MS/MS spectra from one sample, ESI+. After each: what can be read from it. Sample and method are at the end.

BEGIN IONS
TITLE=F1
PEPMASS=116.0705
54.0360 8
55.0425 5
56.0498 90 C3H6N+ (C2H4O2 lost)
57.0512 6
57.0733 7
58.0661 14 C3H8N+ (C2H2O2 lost)
71.0492 31 C4H7O+ (CH3NO lost)
72.9364 6
84.0444 100 C4H6NO+ (CH4O lost)
85.0484 7
86.0610 5 C4H8NO+ (CH2O lost)
89.0374 4
90.9457 5
91.8736 7
93.9398 6
94.9444 8
99.0442 35 C5H7O2+ (NH3 lost)
108.9567 15
END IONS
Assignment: C5H10NO2+; most likely C5H9NO2 as [M+H]+. No structure assigned. A better scan would help confirm this. Confidence 0.81. It comes off at 1.0 min.

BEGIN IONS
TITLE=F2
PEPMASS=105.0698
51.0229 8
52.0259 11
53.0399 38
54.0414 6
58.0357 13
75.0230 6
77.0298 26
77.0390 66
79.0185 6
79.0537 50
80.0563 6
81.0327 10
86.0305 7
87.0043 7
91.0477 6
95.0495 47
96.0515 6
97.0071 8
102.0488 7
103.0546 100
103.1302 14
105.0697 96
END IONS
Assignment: The ion is C8H9+. A better scan would help confirm this. It comes off at 1.0 min.

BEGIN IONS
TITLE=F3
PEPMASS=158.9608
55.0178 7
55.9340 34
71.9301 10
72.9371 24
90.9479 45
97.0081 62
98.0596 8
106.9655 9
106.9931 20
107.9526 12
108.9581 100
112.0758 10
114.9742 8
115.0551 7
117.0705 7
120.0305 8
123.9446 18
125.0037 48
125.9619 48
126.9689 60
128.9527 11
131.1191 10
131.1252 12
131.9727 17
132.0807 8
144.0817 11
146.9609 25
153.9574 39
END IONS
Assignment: Reads as inorganic or metal-containing ion. Confidence 0.80. It comes off at 1.1 min.

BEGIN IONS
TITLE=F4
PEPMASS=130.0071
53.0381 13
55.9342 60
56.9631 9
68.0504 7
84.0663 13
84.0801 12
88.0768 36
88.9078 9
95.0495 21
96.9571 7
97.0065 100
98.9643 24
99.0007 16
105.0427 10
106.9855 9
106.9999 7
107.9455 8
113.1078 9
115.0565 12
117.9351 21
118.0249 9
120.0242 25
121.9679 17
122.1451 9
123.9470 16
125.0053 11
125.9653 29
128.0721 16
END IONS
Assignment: Neutral losses: CH5N to 98.9643. Small ions: 53.0381 C4H5+. No confident formula. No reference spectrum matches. It comes off at 1.2 min.

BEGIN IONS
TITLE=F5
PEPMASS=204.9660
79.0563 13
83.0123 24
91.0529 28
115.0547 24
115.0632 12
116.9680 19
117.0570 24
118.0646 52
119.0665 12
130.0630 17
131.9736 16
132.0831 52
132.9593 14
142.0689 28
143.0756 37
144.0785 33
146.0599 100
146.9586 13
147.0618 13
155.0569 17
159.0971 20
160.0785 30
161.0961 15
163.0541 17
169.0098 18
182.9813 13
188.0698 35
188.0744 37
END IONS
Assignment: No confident formula. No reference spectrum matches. It comes off at 1.3 min.

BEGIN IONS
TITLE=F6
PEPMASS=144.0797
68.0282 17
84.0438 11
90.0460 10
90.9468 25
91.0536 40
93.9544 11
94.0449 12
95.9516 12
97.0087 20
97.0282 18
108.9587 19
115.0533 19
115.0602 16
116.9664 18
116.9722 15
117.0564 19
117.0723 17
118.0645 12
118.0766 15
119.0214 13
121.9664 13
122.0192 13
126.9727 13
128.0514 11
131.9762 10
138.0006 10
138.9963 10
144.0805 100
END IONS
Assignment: Best ion formula, uncertain: C10H10N+. A better scan would help confirm this. Much of the strong signal is not assigned to this ion. It comes off at 1.4 min.

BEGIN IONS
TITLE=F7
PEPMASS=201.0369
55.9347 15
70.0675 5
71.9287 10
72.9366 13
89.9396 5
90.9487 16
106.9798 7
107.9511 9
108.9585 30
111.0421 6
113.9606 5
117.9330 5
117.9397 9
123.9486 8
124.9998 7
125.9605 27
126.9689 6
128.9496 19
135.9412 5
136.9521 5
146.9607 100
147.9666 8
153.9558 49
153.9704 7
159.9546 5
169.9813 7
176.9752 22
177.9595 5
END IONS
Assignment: Reads as inorganic or metal-containing ion. Confidence 0.80. It comes off at 1.4 min.

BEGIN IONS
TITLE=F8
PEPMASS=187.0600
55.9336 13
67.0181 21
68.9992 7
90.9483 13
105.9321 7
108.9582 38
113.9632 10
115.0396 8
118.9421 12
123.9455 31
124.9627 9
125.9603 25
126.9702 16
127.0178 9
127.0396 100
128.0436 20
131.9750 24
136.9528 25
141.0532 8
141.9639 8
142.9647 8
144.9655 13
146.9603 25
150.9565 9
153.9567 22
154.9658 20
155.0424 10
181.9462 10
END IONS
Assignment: Best ion formula, uncertain: C8H11O5+. Much of the strong signal is not assigned to this ion. It comes off at 1.7 min.

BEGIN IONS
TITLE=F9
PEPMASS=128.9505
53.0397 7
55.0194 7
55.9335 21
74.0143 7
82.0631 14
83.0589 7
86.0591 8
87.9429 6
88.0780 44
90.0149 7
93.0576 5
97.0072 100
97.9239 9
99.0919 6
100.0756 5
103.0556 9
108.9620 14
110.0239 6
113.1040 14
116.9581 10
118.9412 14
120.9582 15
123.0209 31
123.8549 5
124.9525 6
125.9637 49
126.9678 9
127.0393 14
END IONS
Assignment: Best ion formula, uncertain: C2H3Cl2O2+. Much of the strong signal is not assigned to this ion. It comes off at 1.8 min.

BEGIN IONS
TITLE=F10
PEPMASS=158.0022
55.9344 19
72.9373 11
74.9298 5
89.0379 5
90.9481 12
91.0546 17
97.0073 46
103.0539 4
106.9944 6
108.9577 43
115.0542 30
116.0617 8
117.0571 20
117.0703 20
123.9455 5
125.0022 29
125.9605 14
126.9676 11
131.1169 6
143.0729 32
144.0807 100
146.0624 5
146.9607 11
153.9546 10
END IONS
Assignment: No confident formula. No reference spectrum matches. It comes off at 1.9 min.

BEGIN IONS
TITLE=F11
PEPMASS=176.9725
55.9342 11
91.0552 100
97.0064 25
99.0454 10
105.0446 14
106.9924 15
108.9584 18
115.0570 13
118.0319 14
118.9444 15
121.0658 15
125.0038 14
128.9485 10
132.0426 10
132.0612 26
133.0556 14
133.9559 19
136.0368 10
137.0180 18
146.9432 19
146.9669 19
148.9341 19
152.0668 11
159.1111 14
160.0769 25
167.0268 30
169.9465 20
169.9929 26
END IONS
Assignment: Neutral losses: HPO3 to 97.0064. No confident formula. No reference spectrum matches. It comes off at 2.0 min.

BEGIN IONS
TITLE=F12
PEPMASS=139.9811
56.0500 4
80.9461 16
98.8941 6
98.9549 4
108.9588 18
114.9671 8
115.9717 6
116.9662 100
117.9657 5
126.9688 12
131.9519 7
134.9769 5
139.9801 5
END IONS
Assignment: Reads as inorganic or metal-containing ion. Confidence 0.65. It comes off at 2.0 min.

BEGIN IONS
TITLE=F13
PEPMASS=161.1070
91.0543 11 C7H7+ (C3H6N2 lost)
115.0545 13 C9H7+ (CH6N2 lost)
117.0573 13 C8H7N+•
117.0700 9 C9H9+ (CH4N2 lost)
143.0729 17 C10H9N+•
144.0809 100 C10H10N+ (NH3 lost)
145.0841 7
END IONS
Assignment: [M+H]+ of C10H12N2, probably Tryptamine, NCCc1c[nH]c2ccccc12. Likely class: Indoles and derivatives. Confidence 0.82. It comes off at 2.1 min.
Chance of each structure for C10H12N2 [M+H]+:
Tryptamine, NCCc1c[nH]c2ccccc12 0.82
not listed 0.18

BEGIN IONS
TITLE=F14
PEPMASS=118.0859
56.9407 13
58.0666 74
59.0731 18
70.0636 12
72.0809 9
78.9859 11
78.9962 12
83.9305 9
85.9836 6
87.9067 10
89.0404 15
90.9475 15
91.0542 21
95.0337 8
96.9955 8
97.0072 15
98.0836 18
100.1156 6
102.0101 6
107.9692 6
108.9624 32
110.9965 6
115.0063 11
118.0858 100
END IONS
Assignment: The ion is C5H12NO2+. Much of the strong signal is not assigned to this ion. It comes off at 2.2 min.

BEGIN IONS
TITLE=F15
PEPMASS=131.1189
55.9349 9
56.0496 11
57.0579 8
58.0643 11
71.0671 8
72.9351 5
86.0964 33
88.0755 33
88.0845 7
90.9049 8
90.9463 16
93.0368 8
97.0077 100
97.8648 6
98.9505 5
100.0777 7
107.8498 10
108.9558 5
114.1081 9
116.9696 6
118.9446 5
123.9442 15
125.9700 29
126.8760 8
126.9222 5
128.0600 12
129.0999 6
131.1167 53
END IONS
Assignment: Small ions: 88.0755 C4H10NO+, 86.0964 C5H12N+, 58.0643 C3H8N+, 56.0496 C3H6N+. Commonly read as 86.0964 (leucine or isoleucine immonium), though other structures fit. No confident formula. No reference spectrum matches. It comes off at 2.2 min.

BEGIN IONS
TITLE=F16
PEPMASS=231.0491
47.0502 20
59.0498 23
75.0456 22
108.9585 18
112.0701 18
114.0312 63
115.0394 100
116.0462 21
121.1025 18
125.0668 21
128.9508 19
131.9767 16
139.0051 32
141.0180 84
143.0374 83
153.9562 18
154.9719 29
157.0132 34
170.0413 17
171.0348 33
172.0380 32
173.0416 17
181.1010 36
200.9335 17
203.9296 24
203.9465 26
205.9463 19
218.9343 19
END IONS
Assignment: Best ion formula, uncertain: C9H11O7+. A better scan would help confirm this. Much of the strong signal is not assigned to this ion. It comes off at 2.6 min.

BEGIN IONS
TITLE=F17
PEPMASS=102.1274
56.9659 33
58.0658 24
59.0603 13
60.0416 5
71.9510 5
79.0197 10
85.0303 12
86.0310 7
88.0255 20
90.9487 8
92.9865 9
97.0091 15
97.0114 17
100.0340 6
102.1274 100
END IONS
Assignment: C6H16N+; most likely C6H15N as [M+H]+. No structure assigned. It comes off at 2.7 min.

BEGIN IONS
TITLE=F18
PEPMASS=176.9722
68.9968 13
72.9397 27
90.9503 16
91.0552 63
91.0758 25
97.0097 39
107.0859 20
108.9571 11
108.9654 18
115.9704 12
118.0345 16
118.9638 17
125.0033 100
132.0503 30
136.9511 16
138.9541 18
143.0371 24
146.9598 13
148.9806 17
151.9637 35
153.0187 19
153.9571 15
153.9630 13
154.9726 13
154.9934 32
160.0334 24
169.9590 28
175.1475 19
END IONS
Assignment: No confident formula. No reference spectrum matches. It comes off at 2.8 min.

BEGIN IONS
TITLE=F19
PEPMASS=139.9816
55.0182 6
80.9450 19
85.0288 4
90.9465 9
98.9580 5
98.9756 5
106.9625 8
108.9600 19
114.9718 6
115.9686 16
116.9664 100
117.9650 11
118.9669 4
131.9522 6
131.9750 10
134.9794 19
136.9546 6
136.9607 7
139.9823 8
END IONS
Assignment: Reads as inorganic or metal-containing ion. Confidence 0.80. It comes off at 2.9 min.

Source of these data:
Source: Dictyotales
Instrument: UHPLC-ESI-MS qTof
Preparation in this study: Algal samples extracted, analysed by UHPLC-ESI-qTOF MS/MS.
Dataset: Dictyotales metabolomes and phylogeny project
